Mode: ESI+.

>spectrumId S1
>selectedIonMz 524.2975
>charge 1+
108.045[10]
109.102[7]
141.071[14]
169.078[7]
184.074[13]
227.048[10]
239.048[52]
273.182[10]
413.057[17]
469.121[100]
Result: Low-mass fragments fit 141.071 C11H9+, 109.102 C8H13+, 108.045 C6H6NO+. Observed at 1397 s.

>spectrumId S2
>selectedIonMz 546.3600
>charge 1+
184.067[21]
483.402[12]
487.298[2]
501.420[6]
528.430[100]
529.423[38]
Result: Ion formula C28H53NO7P+; adduct and structure open. This scan alone may not settle the call. Much of the strong signal is not assigned to this ion. Observed at 1404 s.

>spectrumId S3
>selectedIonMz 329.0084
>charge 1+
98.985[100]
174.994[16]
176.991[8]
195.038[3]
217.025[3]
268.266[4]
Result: Best ion formula, uncertain: C9H19Cl3O4P+. The selected precursor is its M+2 isotope peak. Observed at 1444 s.

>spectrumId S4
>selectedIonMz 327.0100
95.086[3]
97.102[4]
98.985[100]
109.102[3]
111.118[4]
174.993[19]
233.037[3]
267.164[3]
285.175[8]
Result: Best ion formula, uncertain: C9H19Cl3O4P+. Likely class: Organic phosphoric acids and derivatives. Observed at 1446 s.
Ranked candidates for C9H18Cl3O4P [M+H]+: Tris(1-chloro-2-propyl)phosphate, CC(CCl)OP(=O)(OC(C)CCl)OC(C)CCl: 0.30; Tris(2-chloropropyl) phosphate, CC(Cl)COP(=O)(OCC(C)Cl)OCC(C)Cl: 0.04; none of these: 0.66

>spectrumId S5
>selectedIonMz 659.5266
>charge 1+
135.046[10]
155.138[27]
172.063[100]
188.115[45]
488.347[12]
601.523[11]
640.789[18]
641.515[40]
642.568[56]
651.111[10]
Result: Neutral losses: H2O to 641.515. Low-mass fragments fit 172.063 C8H6N5+. Observed at 1462 s.

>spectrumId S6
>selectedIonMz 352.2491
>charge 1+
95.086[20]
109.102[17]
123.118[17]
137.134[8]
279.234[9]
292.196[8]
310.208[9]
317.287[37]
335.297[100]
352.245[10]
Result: Low-mass fragments fit 137.134 C10H17+, 123.118 C9H15+, 109.102 C8H13+, 95.086 C7H11+. Observed at 1462 s.

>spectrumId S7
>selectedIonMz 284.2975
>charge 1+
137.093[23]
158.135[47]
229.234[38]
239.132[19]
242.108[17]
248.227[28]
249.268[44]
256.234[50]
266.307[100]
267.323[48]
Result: Best ion formula, uncertain: C18H38NO+. Observed at 1502 s.

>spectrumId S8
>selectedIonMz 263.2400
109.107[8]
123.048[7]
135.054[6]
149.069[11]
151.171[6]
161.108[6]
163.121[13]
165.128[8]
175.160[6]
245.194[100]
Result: Ion formula C18H31O+; adduct and structure open. This scan alone may not settle the call. Much of the strong signal is not assigned to this ion. Observed at 1517 s.

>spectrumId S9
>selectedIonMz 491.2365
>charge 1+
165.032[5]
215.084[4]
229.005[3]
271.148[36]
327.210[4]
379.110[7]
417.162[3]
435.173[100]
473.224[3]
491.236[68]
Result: Neutral losses: C4H8 to 435.173. Ranked ion formulas (unconfirmed): C23H41O7P2+ (score 0.78, explains 100%). If right, neutral C23H40O7P2, [M+H]+. Under C23H41O7P2+: fragment formulas: 435.173 C19H33O7P2+, 379.110 C15H25O7P2+, 271.148 C14H24O3P+, 165.032 C5H10O4P+. Observed at 1535 s.

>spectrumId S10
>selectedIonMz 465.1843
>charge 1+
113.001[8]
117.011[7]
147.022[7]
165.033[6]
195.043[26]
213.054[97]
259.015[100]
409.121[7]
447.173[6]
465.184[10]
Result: Ranked ion formulas (unconfirmed): C20H35O8P2+ (score 0.73, explains 100%). If right, neutral C20H34O8P2, [M+H]+. Under C20H35O8P2+: peaks explained: 447.173 C20H33O7P2+, 409.121 C16H27O8P2+, 259.015 C6H13O7P2+, 195.043 C6H12O5P+, 165.033 C5H10O4P+, 147.022 C5H8O3P+, 113.001 CH6O4P+. Observed at 1578 s.

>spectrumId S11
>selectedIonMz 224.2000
95.086[4] (C7H11+)
109.102[7] (C8H13+)
114.092[3] (C6H12NO+)
123.118[4] (C9H15+)
128.108[4] (C7H14NO+)
142.124[3] (C8H16NO+)
165.165[3] (C12H21+)
189.165[26] (C14H21+)
207.176[31] (C14H23O+)
224.203[100] (C14H26NO+ precursor)
Result: Tentatively the lipid FA 14:2 amide (C14H25NO, [M+H]+). Observed at 1605 s.

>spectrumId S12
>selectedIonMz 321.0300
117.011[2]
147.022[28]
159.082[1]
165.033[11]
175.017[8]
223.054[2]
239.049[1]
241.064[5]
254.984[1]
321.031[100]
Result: Likely metal adduct ion. Observed at 1622 s.

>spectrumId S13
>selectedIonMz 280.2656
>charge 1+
95.086[13] (C7H11+)
109.102[13] (C8H13+)
114.092[8] (C6H12NO+)
123.118[9] (C9H15+)
128.108[8] (C7H14NO+)
165.165[8] (C12H21+)
179.181[8] (C13H23+)
245.229[52] (C18H29+)
263.239[74] (C18H31O+)
280.266[100] (C18H34NO+ precursor)
Result: Tentatively the lipid FA 18:2 amide (C18H33NO, [M+H]+). Observed at 1626 s.

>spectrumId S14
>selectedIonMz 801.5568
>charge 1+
203.120[7] (C12H15N2O+)
219.151[100] (C13H19N2O+)
560.067[4]
727.871[3]
728.543[7] (C46H70N3O4+)
783.938[12]
784.596[23]
Result: Best ion formula, uncertain: C48H73N4O6+. This ion alone may not settle the call. Observed at 1632 s.

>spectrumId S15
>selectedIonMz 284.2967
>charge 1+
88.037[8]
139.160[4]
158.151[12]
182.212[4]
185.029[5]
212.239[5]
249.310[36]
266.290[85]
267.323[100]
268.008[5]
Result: Best ion formula, uncertain: C18H38NO+. Observed at 1638 s.

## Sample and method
Source: Mus musculus
Acquired on: LTQ Orbitrap Velos
Preparation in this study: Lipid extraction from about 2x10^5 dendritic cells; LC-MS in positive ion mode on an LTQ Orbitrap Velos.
Time: 4 h
Method: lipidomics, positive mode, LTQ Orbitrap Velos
Material: dendritic cells
Treatment: mock inoculum
Study: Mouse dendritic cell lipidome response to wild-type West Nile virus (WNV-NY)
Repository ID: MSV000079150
